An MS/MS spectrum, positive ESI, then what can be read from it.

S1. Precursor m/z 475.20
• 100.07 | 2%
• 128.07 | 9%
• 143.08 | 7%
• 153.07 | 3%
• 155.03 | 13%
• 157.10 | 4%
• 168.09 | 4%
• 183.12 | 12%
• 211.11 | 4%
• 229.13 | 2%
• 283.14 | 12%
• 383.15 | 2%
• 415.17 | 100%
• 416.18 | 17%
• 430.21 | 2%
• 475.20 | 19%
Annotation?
Tentative composition C23H32NaO9+. A better scan would help confirm this. Retention 2.7 min.

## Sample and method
Mass spectrometer: Maxis II HD Bruker q-TOF
This injection: run type: standard
Study: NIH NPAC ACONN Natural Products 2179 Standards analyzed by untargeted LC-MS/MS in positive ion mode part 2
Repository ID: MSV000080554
